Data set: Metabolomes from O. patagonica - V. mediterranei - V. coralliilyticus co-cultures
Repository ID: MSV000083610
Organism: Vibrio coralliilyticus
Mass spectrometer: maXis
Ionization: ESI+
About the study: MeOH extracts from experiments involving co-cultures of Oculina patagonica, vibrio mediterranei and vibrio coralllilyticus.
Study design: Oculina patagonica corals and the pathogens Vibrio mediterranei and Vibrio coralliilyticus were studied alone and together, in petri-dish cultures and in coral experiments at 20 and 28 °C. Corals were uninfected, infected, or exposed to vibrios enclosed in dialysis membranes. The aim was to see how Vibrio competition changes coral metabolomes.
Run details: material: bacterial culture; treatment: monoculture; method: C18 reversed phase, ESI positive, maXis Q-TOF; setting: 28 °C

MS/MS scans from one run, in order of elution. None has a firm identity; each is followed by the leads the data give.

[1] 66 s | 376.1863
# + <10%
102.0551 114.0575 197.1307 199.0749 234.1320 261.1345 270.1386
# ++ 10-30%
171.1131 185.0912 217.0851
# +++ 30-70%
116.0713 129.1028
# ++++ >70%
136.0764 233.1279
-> Ion formula probably C19H26N3O5+.
Peaks:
  m/z 233.1279 C13H17N2O2+
  m/z 217.0851 C13H13O3+
  m/z 199.0749 C13H11O2+
  m/z 185.0912 C8H13N2O3+
  m/z 171.1131 C8H15N2O2+
  m/z 136.0764 C8H10NO+
  m/z 129.1028 C6H13N2O+
  m/z 116.0713 C5H10NO2+
  m/z 102.0551 C4H8NO2+
Ranked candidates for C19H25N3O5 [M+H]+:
  0.19 Tyr-Pro-Pro, NC(Cc1ccc(O)cc1)C(=O)N1CCCC1C(=O)N1CCCC1C(=O)O
  0.15 Pro-Tyr-Pro, O=C(NC(Cc1ccc(O)cc1)C(=O)N1CCCC1C(=O)O)C1CCCN1
  0.03 O=C(NC(Cc1cccc(O)c1)C(=O)N1CCCC1C(=O)O)C1CCCN1 (in silico)
  0.63 none of these

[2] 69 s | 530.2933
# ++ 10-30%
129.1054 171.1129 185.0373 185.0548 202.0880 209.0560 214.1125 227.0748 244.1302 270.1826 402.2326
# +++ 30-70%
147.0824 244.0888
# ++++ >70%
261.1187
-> Likely formula C22H39N7O8 ([M+H]+, ion C22H40N7O8+). A better scan would help confirm this.
Peaks:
  m/z 270.1826 C13H24N3O3+
  m/z 261.1187 C9H17N4O5+
  m/z 171.1129 C8H15N2O2+

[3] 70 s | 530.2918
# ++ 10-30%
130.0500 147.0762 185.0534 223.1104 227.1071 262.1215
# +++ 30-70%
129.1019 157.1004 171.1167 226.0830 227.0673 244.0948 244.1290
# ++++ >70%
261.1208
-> Likely formula C22H39N7O8 ([M+H]+, ion C22H40N7O8+). A better scan would help confirm this.
Peaks:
  m/z 261.1208 C9H17N4O5+
  m/z 227.1071 C15H15O2+
  m/z 171.1167 C13H15+
  m/z 157.1004 C12H13+
  m/z 147.0762 C5H11N2O3+
  m/z 130.0500 C5H8NO3+
  m/z 129.1019 C6H13N2O+

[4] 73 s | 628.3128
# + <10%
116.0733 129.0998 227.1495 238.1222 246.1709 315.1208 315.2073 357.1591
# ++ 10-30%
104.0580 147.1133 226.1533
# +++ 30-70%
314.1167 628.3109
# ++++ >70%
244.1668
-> Likely formula C27H45N7O8S ([M+H]+, ion C27H46N7O8S+). A better scan would help confirm this.
Peaks:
  m/z 628.3109 precursor
  m/z 315.2073 C19H27N2O2+
  m/z 244.1668 C11H22N3O3+
  m/z 227.1495 C10H19N4O2+
  m/z 147.1133 C6H15N2O2+
Ranked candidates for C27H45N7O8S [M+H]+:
  0.15 CSCCC(NC(=O)C(C)NC(=O)C1CCC(=O)N1)C(=O)NC(C)C(=O)N1CCCC1C(=O)NC(CCCCN)C(=O)O (in silico)
  0.85 none of these

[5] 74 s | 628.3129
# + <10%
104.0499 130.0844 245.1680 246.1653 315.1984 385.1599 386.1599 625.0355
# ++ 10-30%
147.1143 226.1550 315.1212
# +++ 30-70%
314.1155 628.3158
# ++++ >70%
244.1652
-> Likely formula C27H45N7O8S ([M+H]+, ion C27H46N7O8S+).
Peaks:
  m/z 628.3158 precursor
  m/z 385.1599 C17H25N2O8+
  m/z 244.1652 C11H22N3O3+
  m/z 226.1550 C11H20N3O2+
  m/z 147.1143 C6H15N2O2+
  m/z 104.0499 C7H6N+
Ranked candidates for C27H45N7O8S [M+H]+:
  0.19 CSCCC(NC(=O)C(C)NC(=O)C1CCC(=O)N1)C(=O)NC(C)C(=O)N1CCCC1C(=O)NC(CCCCN)C(=O)O (in silico)
  0.81 none of these

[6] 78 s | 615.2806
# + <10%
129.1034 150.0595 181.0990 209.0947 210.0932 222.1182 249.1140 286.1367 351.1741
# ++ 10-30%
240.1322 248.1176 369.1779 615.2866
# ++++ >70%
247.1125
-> Likely formula C26H42N6O9S ([M+H]+, ion C26H43N6O9S+). Class: Polypeptides.
Peaks:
  m/z 615.2866 precursor
  m/z 150.0595 C5H12NO2S+
  m/z 129.1034 C6H13N2O+
Ranked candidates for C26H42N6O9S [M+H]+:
  0.20 CSCCC(NC(=O)C1CCCN1C(=O)C(CCC(=O)O)NC(=O)C(CCCCN)NC(=O)C1CCC(=O)N1)C(=O)O (in silico)
  0.80 none of these

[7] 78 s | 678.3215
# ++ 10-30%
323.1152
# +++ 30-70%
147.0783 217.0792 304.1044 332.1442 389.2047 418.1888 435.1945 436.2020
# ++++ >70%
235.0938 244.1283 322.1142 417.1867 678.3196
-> Ion formula probably C29H44N9O10+. A better scan would help confirm this.

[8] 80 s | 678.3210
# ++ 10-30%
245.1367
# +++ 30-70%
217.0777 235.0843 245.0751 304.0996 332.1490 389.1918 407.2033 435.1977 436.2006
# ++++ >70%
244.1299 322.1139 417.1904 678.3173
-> Ion formula probably C29H44N9O10+.

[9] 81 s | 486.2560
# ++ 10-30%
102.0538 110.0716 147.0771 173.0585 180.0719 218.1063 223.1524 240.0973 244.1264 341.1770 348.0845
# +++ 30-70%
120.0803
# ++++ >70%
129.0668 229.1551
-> Likely formula C21H35N5O8 ([M+H]+, ion C21H36N5O8+). A better scan would help confirm this.
Peaks:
  m/z 244.1264 C5H18N5O6+
  m/z 240.0973 C10H14N3O4+
  m/z 229.1551 C11H21N2O3+
  m/z 147.0771 C5H11N2O3+
  m/z 129.0668 C5H9N2O2+
  m/z 120.0803 C8H10N+
  m/z 110.0716 C5H8N3+

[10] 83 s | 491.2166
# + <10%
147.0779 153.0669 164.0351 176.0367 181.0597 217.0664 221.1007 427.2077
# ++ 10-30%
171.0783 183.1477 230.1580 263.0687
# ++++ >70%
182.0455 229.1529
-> Likely formula C20H34N4O8S ([M+H]+, ion C20H35N4O8S+).

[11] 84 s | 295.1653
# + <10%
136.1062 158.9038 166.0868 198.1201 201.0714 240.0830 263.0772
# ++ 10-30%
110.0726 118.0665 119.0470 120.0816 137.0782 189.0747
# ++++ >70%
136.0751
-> [M+H]+ of C15H22N2O4; a weak lead is H-Tyr-Leu-OH, CC(C)CC(NC(=O)C(N)Cc1ccc(O)cc1)C(=O)O or something close to it. Class: Carboxylic acids and derivatives.
Peaks:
  m/z 166.0868 C9H12NO2+
  m/z 136.0751 C8H10NO+
  m/z 120.0816 C8H10N+
  m/z 118.0665 C8H8N+

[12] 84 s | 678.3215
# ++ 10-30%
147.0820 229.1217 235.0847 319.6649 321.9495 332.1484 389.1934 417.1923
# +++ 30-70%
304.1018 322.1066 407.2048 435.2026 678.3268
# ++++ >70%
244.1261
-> Ion formula probably C29H44N9O10+. A better scan would help confirm this.

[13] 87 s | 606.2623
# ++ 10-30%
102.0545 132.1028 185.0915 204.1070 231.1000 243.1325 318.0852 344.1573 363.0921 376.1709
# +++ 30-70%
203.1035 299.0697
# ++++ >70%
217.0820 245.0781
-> Likely formula C24H39N5O13 ([M+H]+, ion C24H40N5O13+). A better scan would help confirm this.
Peaks:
  m/z 363.0921 C14H19O11+
  m/z 299.0697 C20H11O3+
  m/z 245.0781 C9H13N2O6+
  m/z 217.0820 C8H13N2O5+
  m/z 203.1035 C8H15N2O4+
  m/z 185.0915 C8H13N2O3+
  m/z 132.1028 C6H14NO2+
  m/z 102.0545 C4H8NO2+

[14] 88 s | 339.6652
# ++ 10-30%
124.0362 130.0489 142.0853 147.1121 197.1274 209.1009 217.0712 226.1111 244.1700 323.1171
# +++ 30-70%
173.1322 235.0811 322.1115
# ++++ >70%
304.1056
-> No confident match or formula.

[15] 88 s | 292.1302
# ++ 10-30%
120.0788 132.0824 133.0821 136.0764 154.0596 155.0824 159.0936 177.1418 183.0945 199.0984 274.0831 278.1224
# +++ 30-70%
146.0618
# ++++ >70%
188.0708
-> Ion formula probably C14H18N3O4+. Class: Carboxylic acids and derivatives. A better scan would help confirm this.
Peaks:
  m/z 188.0708 C11H10NO2+
  m/z 155.0824 C7H11N2O2+
  m/z 136.0764 C8H10NO+
Ranked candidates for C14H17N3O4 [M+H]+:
  0.30 NC(CO)C(=O)NC(Cc1c[nH]c2ccccc12)C(=O)O
  0.03 Trp-Ser, NC(Cc1c[nH]c2ccccc12)C(=O)NC(CO)C(=O)O
  0.67 none of these

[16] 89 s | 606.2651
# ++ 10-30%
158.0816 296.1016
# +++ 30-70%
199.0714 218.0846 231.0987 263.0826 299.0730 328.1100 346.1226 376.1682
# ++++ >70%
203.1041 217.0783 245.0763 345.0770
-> Likely formula C24H39N5O13 ([M+H]+, ion C24H40N5O13+). A better scan would help confirm this.
Peaks:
  m/z 376.1682 C10H26N5O10+
  m/z 345.0770 C9H17N2O12+
  m/z 245.0763 C9H13N2O6+
  m/z 231.0987 C9H15N2O5+
  m/z 203.1041 C8H15N2O4+
  m/z 199.0714 C8H11N2O4+
  m/z 158.0816 C7H12NO3+

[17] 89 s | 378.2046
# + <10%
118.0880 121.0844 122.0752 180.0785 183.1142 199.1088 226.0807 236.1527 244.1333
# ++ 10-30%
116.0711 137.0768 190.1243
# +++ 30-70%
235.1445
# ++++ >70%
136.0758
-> Likely Tyr-Val-Pro, CC(C)C(NC(=O)C(N)Cc1ccc(O)cc1)C(=O)N1CCCC1C(=O)O or a close isomer (C19H27N3O5, [M+H]+). Class: Carboxylic acids and derivatives. A better scan would help confirm this.
Peaks:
  m/z 244.1333 C15H18NO2+
  m/z 235.1445 C13H19N2O2+
  m/z 226.0807 C9H12N3O4+
  m/z 199.1088 C9H15N2O3+
  m/z 190.1243 C12H16NO+
  m/z 183.1142 C9H15N2O2+
  m/z 136.0758 C8H10NO+
  m/z 116.0711 C5H10NO2+
Ranked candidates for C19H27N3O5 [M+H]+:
  0.74 Tyr-Val-Pro, CC(C)C(NC(=O)C(N)Cc1ccc(O)cc1)C(=O)N1CCCC1C(=O)O
  0.26 none of these

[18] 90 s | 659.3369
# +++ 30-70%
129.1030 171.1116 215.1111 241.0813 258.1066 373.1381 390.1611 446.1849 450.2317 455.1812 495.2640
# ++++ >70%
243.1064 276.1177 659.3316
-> Likely formula C27H46N8O11 ([M+H]+, ion C27H47N8O11+). A better scan would help confirm this.
Peaks:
  m/z 659.3316 precursor
  m/z 373.1381 C14H21N4O8+
  m/z 129.1030 C6H13N2O+
Ranked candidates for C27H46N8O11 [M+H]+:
  0.12 CCC(C)C(N)C(=O)NCC(=O)NC(C(=O)NC(CC(N)=O)C(=O)NC(CCC(N)=O)C(=O)NC(CCC(=O)O)C(=O)O)C(C)C (in silico)
  0.88 none of these

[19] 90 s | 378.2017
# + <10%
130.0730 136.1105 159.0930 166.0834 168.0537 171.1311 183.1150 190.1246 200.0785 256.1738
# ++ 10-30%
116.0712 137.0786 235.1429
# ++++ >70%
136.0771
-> Likely Tyr-Val-Pro, CC(C)C(NC(=O)C(N)Cc1ccc(O)cc1)C(=O)N1CCCC1C(=O)O or a close isomer (C19H27N3O5, [M+H]+). Class: Carboxylic acids and derivatives. A better scan would help confirm this.
Peaks:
  m/z 235.1429 C13H19N2O2+
  m/z 166.0834 C4H12N3O4+
  m/z 159.0930 C10H11N2+
  m/z 136.0771 C8H10NO+
  m/z 116.0712 C5H10NO2+
Ranked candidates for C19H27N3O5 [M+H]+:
  0.74 Tyr-Val-Pro, CC(C)C(NC(=O)C(N)Cc1ccc(O)cc1)C(=O)N1CCCC1C(=O)O
  0.26 none of these

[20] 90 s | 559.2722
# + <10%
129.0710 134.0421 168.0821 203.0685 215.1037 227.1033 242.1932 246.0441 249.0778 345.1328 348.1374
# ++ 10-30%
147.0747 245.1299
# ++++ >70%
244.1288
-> Low-mass fragments fit 129.0710 C10H9+.

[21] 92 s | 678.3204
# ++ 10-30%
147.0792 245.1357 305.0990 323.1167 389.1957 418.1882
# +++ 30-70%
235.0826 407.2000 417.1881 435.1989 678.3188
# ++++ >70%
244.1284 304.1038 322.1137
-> Ion formula probably C29H44N9O10+.
Peaks:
  m/z 678.3188 precursor
  m/z 245.1357 C8H17N6O3+

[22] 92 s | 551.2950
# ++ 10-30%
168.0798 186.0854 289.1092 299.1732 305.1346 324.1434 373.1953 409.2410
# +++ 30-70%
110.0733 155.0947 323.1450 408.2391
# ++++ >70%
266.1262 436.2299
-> Likely formula C24H38N8O7 ([M+H]+, ion C24H39N8O7+). Class: Polypeptides. A better scan would help confirm this.
Peaks:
  m/z 266.1262 C11H16N5O3+
  m/z 168.0798 C12H10N+
Ranked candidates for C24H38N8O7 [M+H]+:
  0.06 CCC(C)C(NC(=O)CNC(=O)C(CCC(N)=O)NC(=O)C(N)Cc1cnc[nH]1)C(=O)N1CCCC1C(=O)O (in silico)
  0.04 CC(C)CC(NC(=O)CNC(=O)C(CCC(N)=O)NC(=O)C(N)Cc1cnc[nH]1)C(=O)N1CCCC1C(=O)O (in silico)
  0.90 none of these

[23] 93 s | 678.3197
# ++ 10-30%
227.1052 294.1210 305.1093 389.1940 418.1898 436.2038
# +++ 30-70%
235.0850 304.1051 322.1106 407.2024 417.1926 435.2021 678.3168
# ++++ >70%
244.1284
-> Ion formula probably C29H44N9O10+.

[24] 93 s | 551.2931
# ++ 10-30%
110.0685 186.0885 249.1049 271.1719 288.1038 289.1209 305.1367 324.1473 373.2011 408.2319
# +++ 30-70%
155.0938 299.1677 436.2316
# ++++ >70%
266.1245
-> Likely formula C24H38N8O7 ([M+H]+, ion C24H39N8O7+). Class: Polypeptides. A better scan would help confirm this.
Peaks:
  m/z 299.1677 C8H23N6O6+
  m/z 271.1719 C7H23N6O5+
  m/z 186.0885 C7H12N3O3+
  m/z 155.0938 C6H11N4O+
Ranked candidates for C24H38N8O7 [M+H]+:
  0.06 CCC(C)C(NC(=O)CNC(=O)C(CCC(N)=O)NC(=O)C(N)Cc1cnc[nH]1)C(=O)N1CCCC1C(=O)O (in silico)
  0.04 CC(C)CC(NC(=O)CNC(=O)C(CCC(N)=O)NC(=O)C(N)Cc1cnc[nH]1)C(=O)N1CCCC1C(=O)O (in silico)
  0.90 none of these

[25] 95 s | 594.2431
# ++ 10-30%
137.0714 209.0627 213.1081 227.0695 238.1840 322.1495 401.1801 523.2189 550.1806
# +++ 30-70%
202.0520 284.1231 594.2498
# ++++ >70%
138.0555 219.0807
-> Likely formula C23H39N5O11S ([M+H]+, ion C23H40N5O11S+). A better scan would help confirm this.
Peaks:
  m/z 594.2498 precursor
  m/z 550.1806 C20H32N5O11S+ (loss of C3H8)
  m/z 213.1081 C6H17N2O6+
  m/z 209.0627 C11H13O2S+
  m/z 138.0555 C7H8NO2+
  m/z 137.0714 C7H9N2O+

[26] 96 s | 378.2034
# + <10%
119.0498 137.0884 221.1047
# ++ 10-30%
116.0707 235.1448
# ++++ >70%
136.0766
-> Likely Tyr-Val-Pro, CC(C)C(NC(=O)C(N)Cc1ccc(O)cc1)C(=O)N1CCCC1C(=O)O or a close isomer (C19H27N3O5, [M+H]+). Class: Carboxylic acids and derivatives.
Peaks:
  m/z 235.1448 C13H19N2O2+
  m/z 136.0766 C8H10NO+
  m/z 119.0498 C8H7O+
  m/z 116.0707 C5H10NO2+
Ranked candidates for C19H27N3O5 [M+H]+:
  0.75 Tyr-Val-Pro, CC(C)C(NC(=O)C(N)Cc1ccc(O)cc1)C(=O)N1CCCC1C(=O)O
  0.25 none of these

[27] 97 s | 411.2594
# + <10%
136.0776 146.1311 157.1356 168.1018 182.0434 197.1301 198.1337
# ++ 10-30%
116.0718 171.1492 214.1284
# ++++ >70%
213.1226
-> [M+H]+ of C20H34N4O5; a weak lead is CC(C)C(N)C(=O)NC(C(=O)N1CCCC1C(=O)N1CCCC1C(=O)O)C(C)C or something close to it. Class: Polypeptides.
Peaks:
  m/z 213.1226 C10H17N2O3+
  m/z 197.1301 C10H17N2O2+
  m/z 171.1492 C9H19N2O+
  m/z 116.0718 C5H10NO2+
Ranked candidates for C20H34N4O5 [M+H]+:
  0.62 CC(C)C(N)C(=O)NC(C(=O)N1CCCC1C(=O)N1CCCC1C(=O)O)C(C)C
  0.38 none of these

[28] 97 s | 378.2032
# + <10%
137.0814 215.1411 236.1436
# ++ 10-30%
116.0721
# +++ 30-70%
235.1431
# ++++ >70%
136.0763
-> Likely Tyr-Val-Pro, CC(C)C(NC(=O)C(N)Cc1ccc(O)cc1)C(=O)N1CCCC1C(=O)O or a close isomer (C19H27N3O5, [M+H]+). Class: Carboxylic acids and derivatives.
Peaks:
  m/z 235.1431 C13H19N2O2+
  m/z 136.0763 C8H10NO+
Ranked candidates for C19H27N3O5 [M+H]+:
  0.78 Tyr-Val-Pro, CC(C)C(NC(=O)C(N)Cc1ccc(O)cc1)C(=O)N1CCCC1C(=O)O
  0.22 none of these

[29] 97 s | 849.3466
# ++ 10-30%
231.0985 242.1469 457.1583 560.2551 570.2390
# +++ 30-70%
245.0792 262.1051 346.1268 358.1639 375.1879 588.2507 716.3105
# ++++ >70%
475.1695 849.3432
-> Ion formula probably C33H53N8O18+.
Peaks:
  m/z 849.3432 precursor
  m/z 242.1469 C6H20N5O5+
